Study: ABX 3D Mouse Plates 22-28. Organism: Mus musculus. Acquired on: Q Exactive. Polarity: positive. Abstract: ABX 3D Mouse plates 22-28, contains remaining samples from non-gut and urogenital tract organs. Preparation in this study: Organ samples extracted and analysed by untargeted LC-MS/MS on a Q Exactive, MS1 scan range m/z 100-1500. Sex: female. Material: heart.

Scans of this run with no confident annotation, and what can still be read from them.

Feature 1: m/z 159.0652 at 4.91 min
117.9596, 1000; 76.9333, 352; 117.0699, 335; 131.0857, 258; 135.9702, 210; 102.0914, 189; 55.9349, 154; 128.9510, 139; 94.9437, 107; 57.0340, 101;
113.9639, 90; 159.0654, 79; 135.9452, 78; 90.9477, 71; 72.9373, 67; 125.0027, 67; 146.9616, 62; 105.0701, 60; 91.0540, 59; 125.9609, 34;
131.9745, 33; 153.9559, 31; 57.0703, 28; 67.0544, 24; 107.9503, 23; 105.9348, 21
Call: Best ion formula, uncertain: C7H11O4+. This scan alone may not settle the call. Much of the strong signal is not assigned to this ion.

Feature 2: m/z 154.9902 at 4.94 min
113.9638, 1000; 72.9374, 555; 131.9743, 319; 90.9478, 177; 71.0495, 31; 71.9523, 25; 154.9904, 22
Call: Likely inorganic or metal-containing ion.

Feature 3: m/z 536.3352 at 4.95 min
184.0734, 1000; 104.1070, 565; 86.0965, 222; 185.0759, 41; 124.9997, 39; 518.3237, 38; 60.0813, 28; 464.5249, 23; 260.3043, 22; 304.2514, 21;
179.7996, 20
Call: Tentatively the lipid LPC 18:2;O (C26H50NO8P, [M+H]+).
Fragment ions: 86.0965 C5H12N+; 104.1070 C5H14NO+; 184.0734 C5H15NO4P+

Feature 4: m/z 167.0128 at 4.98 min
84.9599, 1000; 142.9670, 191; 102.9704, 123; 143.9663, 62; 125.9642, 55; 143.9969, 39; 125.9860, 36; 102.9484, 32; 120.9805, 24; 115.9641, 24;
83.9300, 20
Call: Likely inorganic or metal-containing ion.

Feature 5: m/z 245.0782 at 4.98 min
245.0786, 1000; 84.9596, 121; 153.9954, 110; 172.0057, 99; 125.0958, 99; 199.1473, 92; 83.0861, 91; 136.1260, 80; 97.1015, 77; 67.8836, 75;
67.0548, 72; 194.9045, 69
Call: Best ion formula, uncertain: C12H14NaO4+. This scan alone may not settle the call.

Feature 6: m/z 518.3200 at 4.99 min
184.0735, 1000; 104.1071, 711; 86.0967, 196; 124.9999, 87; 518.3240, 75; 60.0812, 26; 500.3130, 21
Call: Candidate ion formulas, none certain: C24H50NNaO7P+ 0.57. Top candidate: [M+Na]+ of C24H50NO7P. Assuming C24H50NNaO7P+: fragment formulas: 104.1071 C5H14NO+, 86.0967 C5H12N+.

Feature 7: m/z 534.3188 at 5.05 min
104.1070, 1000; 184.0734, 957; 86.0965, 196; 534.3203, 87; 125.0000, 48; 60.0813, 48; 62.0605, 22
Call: Probably PC 18:2, C26H48NO8P, as [M+H]+.
Fragment ions: 60.0813 C3H10N+; 86.0965 C5H12N+; 104.1070 C5H14NO+; 125.0000 C2H6O4P+; 184.0734 C5H15NO4P+; 534.3203 C26H49NO8P+ (precursor)

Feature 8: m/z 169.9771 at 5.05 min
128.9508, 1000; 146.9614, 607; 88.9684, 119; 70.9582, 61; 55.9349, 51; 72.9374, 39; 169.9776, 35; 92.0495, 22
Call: Likely inorganic or metal-containing ion.

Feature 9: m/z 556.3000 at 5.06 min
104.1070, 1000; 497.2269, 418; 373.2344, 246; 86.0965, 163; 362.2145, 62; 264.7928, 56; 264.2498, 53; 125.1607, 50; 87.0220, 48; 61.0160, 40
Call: Likely formula C26H48NO8P ([M+Na]+, ion C26H48NNaO8P+). Likely class: Glycerophospholipids.
Ranked candidates for C26H48NO8P [M+Na]+: CCCCCc1oc(CCCCCCC(=O)OCC(O)COP(=O)([O-])OCC[N+](C)(C)C)c(C)c1C (in silico) (12%); CCCCCc1oc(CCCCCCC(=O)OC(CO)COP(=O)([O-])OCC[N+](C)(C)C)c(C)c1C (in silico) (5%); not listed (83%)
Fragment ions: 86.0965 C5H12N+; 104.1070 C5H14NO+; 497.2269 C23H39NaO8P+ (C3H9N lost)

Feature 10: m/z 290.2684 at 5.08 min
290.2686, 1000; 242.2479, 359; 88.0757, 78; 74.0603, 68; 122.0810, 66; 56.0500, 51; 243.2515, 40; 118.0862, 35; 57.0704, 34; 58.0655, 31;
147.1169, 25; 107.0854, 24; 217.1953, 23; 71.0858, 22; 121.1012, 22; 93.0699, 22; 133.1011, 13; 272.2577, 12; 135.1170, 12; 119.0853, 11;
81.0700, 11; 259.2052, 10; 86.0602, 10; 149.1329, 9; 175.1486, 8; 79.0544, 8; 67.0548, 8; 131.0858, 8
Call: Likely formula C16H35NO3 ([M+H]+, ion C16H36NO3+). Likely class: Organonitrogen compounds.
Ranked candidates for C16H35NO3 [M+H]+: N,N-bis(2-hydroxyethyl)dodecan-1-amine oxide, CCCCCCCCCCCC[N+]([O-])(CCO)CCO (49%); not listed (51%)
Fragment ions: 56.0500 C3H6N+; 57.0704 C4H9+; 58.0655 C3H8N+; 71.0858 C5H11+; 74.0603 C3H8NO+; 88.0757 C4H10NO+; 93.0699 C7H9+ (C9H27NO3 lost); 107.0854 C8H11+ (C8H25NO3 lost); 118.0862 C5H12NO2+ (C11H24O lost); 121.1012 C9H13+ (C7H23NO3 lost); 122.0810 C4H12NO3+ (C12H24 lost); 147.1169 C11H15+ (C5H21NO3 lost); 242.2479 C15H32NO+ (CH4O2 lost); 290.2686 C16H36NO3+ (precursor)

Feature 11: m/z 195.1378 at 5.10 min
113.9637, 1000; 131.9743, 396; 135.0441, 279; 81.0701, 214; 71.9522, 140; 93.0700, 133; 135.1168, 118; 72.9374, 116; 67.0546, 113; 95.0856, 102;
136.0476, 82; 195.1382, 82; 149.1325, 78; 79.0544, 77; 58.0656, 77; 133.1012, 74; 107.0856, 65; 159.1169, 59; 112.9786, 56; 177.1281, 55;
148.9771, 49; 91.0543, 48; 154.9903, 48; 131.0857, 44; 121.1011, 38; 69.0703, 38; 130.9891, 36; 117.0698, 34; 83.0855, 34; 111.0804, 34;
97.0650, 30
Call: Composition C12H19O2+; not identified further. Much of the strong signal is not assigned to this ion.

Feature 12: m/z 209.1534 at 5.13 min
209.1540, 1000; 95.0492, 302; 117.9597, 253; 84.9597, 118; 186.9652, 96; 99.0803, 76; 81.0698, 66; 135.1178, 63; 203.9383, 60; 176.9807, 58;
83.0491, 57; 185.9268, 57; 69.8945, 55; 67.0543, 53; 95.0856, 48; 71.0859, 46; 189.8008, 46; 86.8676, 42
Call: Composition C13H21O2+; not identified further. This scan alone may not settle the call.

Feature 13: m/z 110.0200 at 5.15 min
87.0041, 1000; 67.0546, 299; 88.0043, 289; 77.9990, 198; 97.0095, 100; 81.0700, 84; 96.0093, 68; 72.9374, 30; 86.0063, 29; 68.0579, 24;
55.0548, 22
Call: Likely magnesium adduct ion: MgC2H4N3O+. This scan alone may not settle the call.

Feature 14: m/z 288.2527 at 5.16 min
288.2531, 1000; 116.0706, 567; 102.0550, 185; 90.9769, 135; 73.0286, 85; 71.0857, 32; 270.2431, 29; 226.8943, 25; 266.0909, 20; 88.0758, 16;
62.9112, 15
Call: [M+H]+ of C16H33NO3; probably 2-(dodecylamino)-3-hydroxybutanoic acid, CCCCCCCCCCCCNC(C(=O)O)C(C)O or a near isomer. Likely class: Carboxylic acids and derivatives.
Ranked candidates for C16H33NO3 [M+H]+: 2-(dodecylamino)-3-hydroxybutanoic acid, CCCCCCCCCCCCNC(C(=O)O)C(C)O (35%); 3-[2-hydroxydodecyl(methyl)amino]propanoic acid, CCCCCCCCCCC(O)CN(C)CCC(=O)O (6%); not listed (59%)
Fragment ions: 71.0857 C5H11+; 73.0286 C3H5O2+; 102.0550 C4H8NO2+ (C12H26O lost); 116.0706 C5H10NO2+ (C11H24O lost); 270.2431 C16H32NO2+ (H2O lost); 288.2531 C16H34NO3+ (precursor)

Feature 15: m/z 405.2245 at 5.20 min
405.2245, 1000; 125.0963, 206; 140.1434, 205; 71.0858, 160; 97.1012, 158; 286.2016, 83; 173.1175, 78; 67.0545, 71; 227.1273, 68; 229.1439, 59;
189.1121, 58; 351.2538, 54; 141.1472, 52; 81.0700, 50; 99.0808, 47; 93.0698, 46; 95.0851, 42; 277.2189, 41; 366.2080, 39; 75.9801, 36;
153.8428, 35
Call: Best ion formula, uncertain: C21H34NaO6+. This scan alone may not settle the call.
Fragment ions: 67.0545 C5H7+; 71.0858 C5H11+; 81.0700 C6H9+; 93.0698 C7H9+; 95.0851 C7H11+; 97.1012 C7H13+; 99.0808 C6H11O+; 125.0963 C8H13O+; 173.1175 C9H17O3+; 189.1121 C9H17O4+; 227.1273 C12H19O4+ (C9H15NaO2 lost); 229.1439 C12H21O4+ (C9H13NaO2 lost); 405.2245 C21H34NaO6+ (precursor)

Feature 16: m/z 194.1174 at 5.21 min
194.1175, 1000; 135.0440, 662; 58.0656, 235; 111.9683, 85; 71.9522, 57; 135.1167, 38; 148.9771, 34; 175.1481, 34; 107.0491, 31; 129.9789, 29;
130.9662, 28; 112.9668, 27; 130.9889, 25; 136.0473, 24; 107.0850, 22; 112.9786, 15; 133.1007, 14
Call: Tentatively (4-carboxyphenyl)methyl-trimethylazanium, C[N+](C)(C)Cc1ccc(C(=O)O)cc1 (C11H16NO2, [M]+).
Ranked candidates for C11H16NO2 [M]+: (4-carboxyphenyl)methyl-trimethylazanium, C[N+](C)(C)Cc1ccc(C(=O)O)cc1 (56%); (3-carboxyphenyl)methyl-trimethylazanium, C[N+](C)(C)Cc1cccc(C(=O)O)c1 (6%); not listed (38%)
Fragment ions: 58.0656 C3H8N+ (C8H8O2 lost); 107.0491 C7H7O+ (C4H9NO lost); 135.0440 C8H7O2+ (C3H9N lost); 135.1167 C10H15+ (CHNO2 lost); 194.1175 C11H16NO2+ (precursor)
